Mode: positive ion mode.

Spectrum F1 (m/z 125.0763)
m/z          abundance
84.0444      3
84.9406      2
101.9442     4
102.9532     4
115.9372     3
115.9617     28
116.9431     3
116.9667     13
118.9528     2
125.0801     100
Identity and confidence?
Likely inorganic or metal-containing ion. Observed at 7.5 min.

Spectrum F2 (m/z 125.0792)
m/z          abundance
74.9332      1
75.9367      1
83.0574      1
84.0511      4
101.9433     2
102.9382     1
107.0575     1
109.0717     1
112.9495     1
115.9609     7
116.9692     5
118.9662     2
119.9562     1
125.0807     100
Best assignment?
Likely inorganic or metal-containing ion. A better scan would help confirm this. Observed at 7.5 min.

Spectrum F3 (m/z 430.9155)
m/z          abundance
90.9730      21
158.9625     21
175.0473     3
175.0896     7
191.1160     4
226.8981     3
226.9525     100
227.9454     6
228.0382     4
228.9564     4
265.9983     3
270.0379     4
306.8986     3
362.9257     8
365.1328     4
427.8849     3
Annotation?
Likely inorganic or metal-containing ion. Observed at 7.5 min.

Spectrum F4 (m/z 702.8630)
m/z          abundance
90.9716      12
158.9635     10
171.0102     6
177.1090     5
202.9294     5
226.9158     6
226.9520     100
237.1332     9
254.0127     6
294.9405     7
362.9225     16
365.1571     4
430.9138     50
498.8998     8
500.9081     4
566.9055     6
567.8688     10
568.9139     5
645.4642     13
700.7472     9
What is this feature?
Reads as salt cluster ion (C10H6O16F6Na9+). Observed at 7.5 min.

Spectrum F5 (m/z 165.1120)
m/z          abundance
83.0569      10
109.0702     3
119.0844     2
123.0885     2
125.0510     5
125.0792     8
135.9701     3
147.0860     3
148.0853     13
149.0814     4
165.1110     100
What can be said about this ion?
Best ion formula, uncertain: C8H13N4+. A better scan would help confirm this. Observed at 7.5 min.

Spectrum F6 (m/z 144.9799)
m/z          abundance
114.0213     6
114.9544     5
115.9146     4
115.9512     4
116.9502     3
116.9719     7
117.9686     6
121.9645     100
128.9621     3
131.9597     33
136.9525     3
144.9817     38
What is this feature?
Likely inorganic or metal-containing ion. A better scan would help confirm this. Observed at 7.5 min.

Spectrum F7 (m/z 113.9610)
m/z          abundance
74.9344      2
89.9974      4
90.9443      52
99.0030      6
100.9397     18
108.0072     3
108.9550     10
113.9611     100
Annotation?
Likely inorganic or metal-containing ion. Observed at 7.5 min.

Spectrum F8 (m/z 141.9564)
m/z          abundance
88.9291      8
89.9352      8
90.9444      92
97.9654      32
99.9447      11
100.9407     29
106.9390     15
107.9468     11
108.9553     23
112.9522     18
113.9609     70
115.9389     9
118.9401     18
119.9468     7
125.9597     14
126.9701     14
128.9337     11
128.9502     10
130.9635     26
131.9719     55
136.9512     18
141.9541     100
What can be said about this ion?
Likely inorganic or metal-containing ion. Observed at 7.6 min.

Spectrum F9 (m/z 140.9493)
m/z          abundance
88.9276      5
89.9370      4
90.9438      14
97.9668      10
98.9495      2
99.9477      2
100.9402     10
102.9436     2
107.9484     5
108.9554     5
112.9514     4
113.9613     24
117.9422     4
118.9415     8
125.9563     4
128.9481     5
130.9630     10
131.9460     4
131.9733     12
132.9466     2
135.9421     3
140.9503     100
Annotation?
Likely inorganic or metal-containing ion. A better scan would help confirm this. Observed at 7.6 min.

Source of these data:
Source: Homo sapiens
MS platform: maXis
Material: feces
Clinical group: healthy
Data set: DrugMetabolism
Accession: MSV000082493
